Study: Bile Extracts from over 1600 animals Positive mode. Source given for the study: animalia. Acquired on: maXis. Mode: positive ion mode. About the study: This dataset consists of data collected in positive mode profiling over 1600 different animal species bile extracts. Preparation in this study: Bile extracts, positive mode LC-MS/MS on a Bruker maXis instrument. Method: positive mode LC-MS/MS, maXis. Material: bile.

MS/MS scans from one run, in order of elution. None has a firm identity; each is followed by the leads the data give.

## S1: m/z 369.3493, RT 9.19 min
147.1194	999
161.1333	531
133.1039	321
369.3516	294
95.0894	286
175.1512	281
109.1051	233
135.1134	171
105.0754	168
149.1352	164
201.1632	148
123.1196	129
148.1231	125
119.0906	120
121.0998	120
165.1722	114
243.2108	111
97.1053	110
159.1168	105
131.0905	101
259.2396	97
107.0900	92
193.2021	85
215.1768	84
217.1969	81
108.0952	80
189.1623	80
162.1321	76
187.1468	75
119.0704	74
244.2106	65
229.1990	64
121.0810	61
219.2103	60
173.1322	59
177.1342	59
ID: Ion formula probably C27H45+. Some main peaks are unassigned, so the spectrum may be mixed.

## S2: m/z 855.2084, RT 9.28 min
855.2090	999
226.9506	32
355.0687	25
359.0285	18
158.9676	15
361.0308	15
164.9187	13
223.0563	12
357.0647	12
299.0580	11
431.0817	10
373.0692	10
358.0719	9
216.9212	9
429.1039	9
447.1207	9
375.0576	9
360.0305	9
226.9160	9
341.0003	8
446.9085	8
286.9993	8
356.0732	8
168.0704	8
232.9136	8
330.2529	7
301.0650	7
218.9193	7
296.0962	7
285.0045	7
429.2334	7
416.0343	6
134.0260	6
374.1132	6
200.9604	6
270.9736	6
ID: Ion formula probably C42H40NaO18+. This scan alone may not settle the call. (p = 0.78).
Fragment ions: m/z 341.0003 C9H9O14+ | m/z 355.0687 C15H15O10+ | m/z 357.0647 C9H18NaO13+ | m/z 360.0305 C11H13NaO12+• | m/z 373.0692 C20H14NaO6+ | m/z 374.1132 C21H19NaO5+• | m/z 375.0576 C14H15O12+ | m/z 855.2090 precursor

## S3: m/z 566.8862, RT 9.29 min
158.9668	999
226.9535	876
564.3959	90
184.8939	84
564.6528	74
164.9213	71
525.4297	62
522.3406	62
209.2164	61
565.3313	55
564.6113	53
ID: Likely salt cluster ion: C8H8O16Na9+. (p = 0.57)

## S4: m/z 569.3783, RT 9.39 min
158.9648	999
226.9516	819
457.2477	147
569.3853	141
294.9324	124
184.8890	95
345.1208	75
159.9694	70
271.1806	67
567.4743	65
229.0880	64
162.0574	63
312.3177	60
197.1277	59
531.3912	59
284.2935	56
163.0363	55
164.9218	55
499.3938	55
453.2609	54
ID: Ion formula probably C33H54NaO6+. This ion alone may not settle the call. Some main peaks are unassigned, so the spectrum may be mixed.

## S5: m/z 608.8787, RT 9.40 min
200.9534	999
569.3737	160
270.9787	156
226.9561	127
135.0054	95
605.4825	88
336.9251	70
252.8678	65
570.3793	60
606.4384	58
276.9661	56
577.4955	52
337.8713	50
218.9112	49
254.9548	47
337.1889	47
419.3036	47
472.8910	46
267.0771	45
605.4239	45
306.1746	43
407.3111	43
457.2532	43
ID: Reads as inorganic or metal-containing ion. (p = 0.80)

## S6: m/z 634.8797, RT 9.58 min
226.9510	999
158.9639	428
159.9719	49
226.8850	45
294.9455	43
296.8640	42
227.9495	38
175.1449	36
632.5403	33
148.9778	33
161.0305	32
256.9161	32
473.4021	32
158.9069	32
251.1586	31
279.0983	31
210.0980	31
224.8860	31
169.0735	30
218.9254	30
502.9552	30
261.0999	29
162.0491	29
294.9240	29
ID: Reads as inorganic or metal-containing ion. (p = 0.80)

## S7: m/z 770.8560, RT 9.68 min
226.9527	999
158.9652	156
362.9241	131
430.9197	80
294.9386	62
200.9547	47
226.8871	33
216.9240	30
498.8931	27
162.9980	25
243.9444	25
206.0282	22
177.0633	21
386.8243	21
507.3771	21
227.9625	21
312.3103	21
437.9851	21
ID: Likely salt cluster ion: C11H7O18F6Na10+. (p = 0.90)

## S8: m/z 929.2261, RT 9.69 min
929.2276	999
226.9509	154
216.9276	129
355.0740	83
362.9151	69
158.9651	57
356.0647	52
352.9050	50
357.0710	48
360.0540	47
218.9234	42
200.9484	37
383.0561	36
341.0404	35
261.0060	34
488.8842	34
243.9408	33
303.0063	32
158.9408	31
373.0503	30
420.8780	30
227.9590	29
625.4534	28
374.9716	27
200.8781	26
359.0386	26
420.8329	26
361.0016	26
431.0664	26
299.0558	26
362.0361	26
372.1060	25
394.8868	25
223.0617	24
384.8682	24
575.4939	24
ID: Reads as siloxane background ion. This scan alone may not settle the call. (p = 0.93)

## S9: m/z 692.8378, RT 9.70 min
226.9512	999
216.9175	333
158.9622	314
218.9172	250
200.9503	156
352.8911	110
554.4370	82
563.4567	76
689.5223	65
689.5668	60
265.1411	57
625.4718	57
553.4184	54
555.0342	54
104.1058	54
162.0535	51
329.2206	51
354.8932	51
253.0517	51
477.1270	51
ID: Reads as inorganic or metal-containing ion. (p = 0.80)

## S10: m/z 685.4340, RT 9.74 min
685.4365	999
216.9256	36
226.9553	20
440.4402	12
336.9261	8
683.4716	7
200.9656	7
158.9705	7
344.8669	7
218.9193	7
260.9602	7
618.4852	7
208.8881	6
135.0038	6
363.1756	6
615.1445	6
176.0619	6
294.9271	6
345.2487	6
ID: Ion formula C42H63NaO4P+; adduct and structure open. This ion alone may not settle the call.

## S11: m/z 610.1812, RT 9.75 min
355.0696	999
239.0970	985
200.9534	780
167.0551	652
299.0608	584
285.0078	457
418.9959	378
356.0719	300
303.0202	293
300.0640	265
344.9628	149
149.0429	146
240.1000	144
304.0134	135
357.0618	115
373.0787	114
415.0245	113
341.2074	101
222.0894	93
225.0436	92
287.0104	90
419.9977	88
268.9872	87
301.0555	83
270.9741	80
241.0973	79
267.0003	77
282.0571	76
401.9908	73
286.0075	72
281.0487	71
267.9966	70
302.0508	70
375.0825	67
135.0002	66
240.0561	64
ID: Reads as siloxane background ion. (p = 0.95)

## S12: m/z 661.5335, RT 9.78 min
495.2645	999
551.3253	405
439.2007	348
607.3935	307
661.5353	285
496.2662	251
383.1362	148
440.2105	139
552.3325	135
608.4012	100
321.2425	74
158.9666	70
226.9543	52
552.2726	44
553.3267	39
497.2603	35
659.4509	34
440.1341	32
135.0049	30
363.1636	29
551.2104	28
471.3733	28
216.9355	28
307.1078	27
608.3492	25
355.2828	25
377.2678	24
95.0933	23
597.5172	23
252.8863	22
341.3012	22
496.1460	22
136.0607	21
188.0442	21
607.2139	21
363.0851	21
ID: Ion formula probably C36H73N2O8+. This scan alone may not settle the call. Some main peaks are unassigned, so the spectrum may be mixed.

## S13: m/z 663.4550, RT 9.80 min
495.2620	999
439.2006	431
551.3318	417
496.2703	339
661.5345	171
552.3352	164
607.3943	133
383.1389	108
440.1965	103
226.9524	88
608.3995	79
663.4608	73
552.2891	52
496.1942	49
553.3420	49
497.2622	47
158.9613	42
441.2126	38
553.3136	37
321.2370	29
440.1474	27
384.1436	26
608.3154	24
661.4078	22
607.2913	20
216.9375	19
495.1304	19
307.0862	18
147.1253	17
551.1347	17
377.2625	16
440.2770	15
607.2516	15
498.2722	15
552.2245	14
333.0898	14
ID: Ion formula C42H64O4P+; adduct and structure open. This scan alone may not settle the call.

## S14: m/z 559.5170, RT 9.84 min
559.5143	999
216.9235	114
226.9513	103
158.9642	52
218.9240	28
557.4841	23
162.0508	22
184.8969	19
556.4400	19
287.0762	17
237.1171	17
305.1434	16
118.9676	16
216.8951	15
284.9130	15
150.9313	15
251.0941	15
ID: Reads as inorganic or metal-containing ion. (p = 0.65)

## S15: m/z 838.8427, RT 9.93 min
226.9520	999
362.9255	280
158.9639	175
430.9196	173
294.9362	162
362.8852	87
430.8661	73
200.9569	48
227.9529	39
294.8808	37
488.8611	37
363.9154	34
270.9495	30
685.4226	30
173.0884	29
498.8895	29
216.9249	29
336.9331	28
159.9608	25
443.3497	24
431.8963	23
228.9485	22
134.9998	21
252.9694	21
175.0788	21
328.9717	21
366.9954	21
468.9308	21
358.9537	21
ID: Likely salt cluster ion: C12H8O20F6Na11+. (p = 0.89)

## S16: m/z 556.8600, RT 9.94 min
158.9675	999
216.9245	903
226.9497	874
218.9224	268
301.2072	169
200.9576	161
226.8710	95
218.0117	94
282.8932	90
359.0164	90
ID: Reads as inorganic or metal-containing ion. (p = 0.80)
